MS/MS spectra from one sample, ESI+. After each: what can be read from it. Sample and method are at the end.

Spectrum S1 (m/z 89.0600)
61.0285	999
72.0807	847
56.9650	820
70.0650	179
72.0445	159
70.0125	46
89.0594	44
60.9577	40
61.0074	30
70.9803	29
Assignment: Neutral losses: C2H4 to 61.0285. Low-mass fragments fit 61.0285 C2H5O2+. Eluted at 1.2 min.

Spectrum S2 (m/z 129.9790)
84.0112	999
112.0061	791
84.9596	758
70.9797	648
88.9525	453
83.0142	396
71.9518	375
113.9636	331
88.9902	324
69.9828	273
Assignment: No annotation. Eluted at 0.9 min.

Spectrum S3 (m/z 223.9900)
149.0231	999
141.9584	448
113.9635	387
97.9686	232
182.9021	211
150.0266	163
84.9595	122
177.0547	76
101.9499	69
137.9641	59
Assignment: Likely inorganic or metal-containing ion. Eluted at 1.0 min.

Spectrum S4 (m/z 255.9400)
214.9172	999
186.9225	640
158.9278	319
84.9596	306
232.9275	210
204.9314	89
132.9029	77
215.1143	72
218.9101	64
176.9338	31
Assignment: Likely inorganic or metal-containing ion. Eluted at 0.9 min.

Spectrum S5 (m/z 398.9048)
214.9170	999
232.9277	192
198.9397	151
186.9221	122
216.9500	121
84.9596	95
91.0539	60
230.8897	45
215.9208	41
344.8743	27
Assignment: Likely inorganic or metal-containing ion. Eluted at 1.0 min.

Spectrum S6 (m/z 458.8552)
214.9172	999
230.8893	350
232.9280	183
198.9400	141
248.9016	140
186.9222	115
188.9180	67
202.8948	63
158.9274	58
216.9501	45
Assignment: Likely inorganic or metal-containing ion. Eluted at 0.9 min.

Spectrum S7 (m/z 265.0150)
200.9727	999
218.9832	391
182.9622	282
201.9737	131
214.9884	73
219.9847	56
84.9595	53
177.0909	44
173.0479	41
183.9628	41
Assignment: Likely inorganic or metal-containing ion. Eluted at 0.9 min.

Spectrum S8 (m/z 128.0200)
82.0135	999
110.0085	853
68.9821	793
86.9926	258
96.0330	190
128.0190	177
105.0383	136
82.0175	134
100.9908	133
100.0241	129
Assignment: Reads as magnesium adduct ion (MgC3H6NO3+). Eluted at 0.9 min.

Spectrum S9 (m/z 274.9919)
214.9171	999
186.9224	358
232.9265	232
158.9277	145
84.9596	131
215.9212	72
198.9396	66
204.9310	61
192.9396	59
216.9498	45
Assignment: Likely inorganic or metal-containing ion. Eluted at 0.9 min.

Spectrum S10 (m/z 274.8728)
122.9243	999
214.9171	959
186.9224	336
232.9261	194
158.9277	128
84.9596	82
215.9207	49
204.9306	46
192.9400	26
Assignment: Likely inorganic or metal-containing ion. Eluted at 1.1 min.

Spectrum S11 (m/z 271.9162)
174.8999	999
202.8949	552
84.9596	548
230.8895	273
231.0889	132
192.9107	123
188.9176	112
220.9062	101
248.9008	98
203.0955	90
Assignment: Likely inorganic or metal-containing ion. Eluted at 1.0 min.

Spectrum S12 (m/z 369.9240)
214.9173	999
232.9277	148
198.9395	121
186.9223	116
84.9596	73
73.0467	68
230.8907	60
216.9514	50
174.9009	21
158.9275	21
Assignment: Likely inorganic or metal-containing ion. Eluted at 0.9 min.

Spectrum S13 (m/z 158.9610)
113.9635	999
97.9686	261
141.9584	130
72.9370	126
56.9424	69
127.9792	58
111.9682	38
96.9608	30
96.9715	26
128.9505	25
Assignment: Likely inorganic or metal-containing ion. Eluted at 1.2 min.

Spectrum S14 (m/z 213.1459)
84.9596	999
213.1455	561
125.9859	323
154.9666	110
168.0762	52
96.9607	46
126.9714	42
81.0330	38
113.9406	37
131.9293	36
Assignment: Ion formula C10H22NaO3+; adduct and structure open. This ion alone may not settle the call. Some main peaks are unassigned, so the spectrum may be mixed. Eluted at 1.2 min.

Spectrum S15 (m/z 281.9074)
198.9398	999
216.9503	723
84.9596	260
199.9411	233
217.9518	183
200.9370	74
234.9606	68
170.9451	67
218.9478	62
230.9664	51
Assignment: Likely inorganic or metal-containing ion. Eluted at 0.9 min.

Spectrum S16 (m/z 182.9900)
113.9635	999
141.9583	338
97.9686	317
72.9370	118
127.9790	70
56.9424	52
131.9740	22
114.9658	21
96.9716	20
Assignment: Likely inorganic or metal-containing ion. Eluted at 1.0 min.

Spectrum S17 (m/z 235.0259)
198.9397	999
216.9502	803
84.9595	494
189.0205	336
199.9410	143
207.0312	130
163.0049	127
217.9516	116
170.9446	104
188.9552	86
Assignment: Reads as iron adduct ion (FeC7H15O5+). A better scan would help confirm this. Eluted at 0.9 min.

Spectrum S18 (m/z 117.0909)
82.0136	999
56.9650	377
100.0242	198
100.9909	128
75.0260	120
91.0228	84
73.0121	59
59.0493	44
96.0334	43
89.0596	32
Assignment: Ion formula probably C6H13O2+. A better scan would help confirm this. Some main peaks are unassigned, so the spectrum may be mixed. Eluted at 0.9 min.

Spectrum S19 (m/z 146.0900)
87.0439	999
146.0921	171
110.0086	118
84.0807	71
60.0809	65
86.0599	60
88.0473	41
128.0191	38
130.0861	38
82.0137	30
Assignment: Likely formula C5H11N3O2 ([M+H]+, ion C5H12N3O2+). Eluted at 1.1 min.
Candidates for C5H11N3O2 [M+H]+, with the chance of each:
  4-guanidinobutanoic acid, NC(N)=NCCCC(=O)O (0.21)
  4-(hydrazinylmethylideneamino)butanoic acid, NN=CNCCCC(=O)O (0.08)
  methyl 3-(diaminomethylideneamino)propanoate, COC(=O)CCNC(=N)N (in silico) (0.05)
  something else (0.66)
Peak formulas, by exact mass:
  m/z 146.0921 C5H12N3O2+ precursor
  m/z 87.0439 C4H7O2+ (loss of CH5N3)
  m/z 86.0599 C4H8NO+ (loss of CH4N2O)
  m/z 60.0809 C3H10N+ (loss of C2H2N2O2)

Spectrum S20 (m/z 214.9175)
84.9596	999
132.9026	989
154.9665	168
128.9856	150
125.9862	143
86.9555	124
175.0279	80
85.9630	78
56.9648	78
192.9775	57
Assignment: Likely inorganic or metal-containing ion. Eluted at 0.9 min.

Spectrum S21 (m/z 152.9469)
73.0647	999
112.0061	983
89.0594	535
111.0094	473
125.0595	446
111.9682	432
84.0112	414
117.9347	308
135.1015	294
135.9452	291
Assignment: Not annotated. Eluted at 1.1 min.

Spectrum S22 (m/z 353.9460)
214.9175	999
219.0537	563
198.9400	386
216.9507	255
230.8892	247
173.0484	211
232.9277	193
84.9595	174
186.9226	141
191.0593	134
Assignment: Likely inorganic or metal-containing ion. Eluted at 0.9 min.

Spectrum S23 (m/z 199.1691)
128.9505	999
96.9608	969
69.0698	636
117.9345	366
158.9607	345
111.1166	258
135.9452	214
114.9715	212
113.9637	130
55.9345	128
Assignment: Ion formula probably C12H23O2+. Some main peaks are unassigned, so the spectrum may be mixed. Eluted at 1.2 min.

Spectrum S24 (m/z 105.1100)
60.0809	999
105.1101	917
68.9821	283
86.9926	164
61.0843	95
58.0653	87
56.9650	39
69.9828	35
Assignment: Unassigned. Eluted at 1.0 min.

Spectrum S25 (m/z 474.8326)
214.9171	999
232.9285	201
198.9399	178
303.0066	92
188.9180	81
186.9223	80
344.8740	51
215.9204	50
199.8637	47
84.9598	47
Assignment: Likely inorganic or metal-containing ion. Eluted at 1.0 min.

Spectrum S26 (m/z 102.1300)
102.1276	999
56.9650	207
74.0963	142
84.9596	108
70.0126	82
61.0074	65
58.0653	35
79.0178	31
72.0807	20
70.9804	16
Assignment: Likely formula C6H15N ([M+H]+, ion C6H16N+). Eluted at 1.1 min.

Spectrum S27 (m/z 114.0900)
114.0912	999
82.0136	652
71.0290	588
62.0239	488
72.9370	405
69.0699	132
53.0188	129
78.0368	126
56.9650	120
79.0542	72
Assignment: Ion formula C6H12NO+; adduct and structure open. Some main peaks are unassigned, so the spectrum may be mixed. Eluted at 1.0 min.

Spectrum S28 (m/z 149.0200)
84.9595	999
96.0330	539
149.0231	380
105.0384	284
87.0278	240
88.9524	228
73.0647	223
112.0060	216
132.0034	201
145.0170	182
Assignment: No confident match or formula. Eluted at 1.0 min.

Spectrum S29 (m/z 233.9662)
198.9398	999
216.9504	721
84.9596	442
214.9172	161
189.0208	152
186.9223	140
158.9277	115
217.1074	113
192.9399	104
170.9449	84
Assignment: Likely inorganic or metal-containing ion. Eluted at 1.0 min.

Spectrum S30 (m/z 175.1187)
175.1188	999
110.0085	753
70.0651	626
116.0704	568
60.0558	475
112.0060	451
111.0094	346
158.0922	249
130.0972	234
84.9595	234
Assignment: Ion formula C6H15N4O2+; adduct and structure open. Some main peaks are unassigned, so the spectrum may be mixed. Eluted at 1.0 min.

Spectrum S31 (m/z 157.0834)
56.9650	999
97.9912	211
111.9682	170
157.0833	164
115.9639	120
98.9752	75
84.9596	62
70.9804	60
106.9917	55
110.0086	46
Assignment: Ion formula probably C6H14NaO3+. The call may need more than this one scan. Some main peaks are unassigned, so the spectrum may be mixed. Eluted at 0.9 min.

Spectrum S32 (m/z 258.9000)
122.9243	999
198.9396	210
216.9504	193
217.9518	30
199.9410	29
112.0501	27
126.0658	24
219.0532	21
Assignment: Likely inorganic or metal-containing ion. Eluted at 1.1 min.

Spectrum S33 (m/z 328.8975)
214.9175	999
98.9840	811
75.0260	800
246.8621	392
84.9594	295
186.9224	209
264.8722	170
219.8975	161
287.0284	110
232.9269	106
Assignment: Likely inorganic or metal-containing ion. Eluted at 1.0 min.

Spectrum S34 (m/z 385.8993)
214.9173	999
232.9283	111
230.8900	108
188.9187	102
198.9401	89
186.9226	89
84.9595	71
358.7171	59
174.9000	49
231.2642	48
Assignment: Likely inorganic or metal-containing ion. Eluted at 0.9 min.

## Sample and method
Listed for the study as a whole: Bacteria, Fungi
Mass spectrometer: Q Exactive Plus
Study design: Thirty wood species were naturally inoculated, wetted and held at high humidity to study how wood extractive chemistry relates to microbial growth. Wood shavings and surface swab extracts were profiled by reverse phase LC-MS/MS.
Sample: material: wood shavings extract; extract: 50% methanol soak; method: reverse phase LC-MS/MS, Q Exactive Plus
Project: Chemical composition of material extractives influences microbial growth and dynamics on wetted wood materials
Keywords: metabolomics, built environment, wood
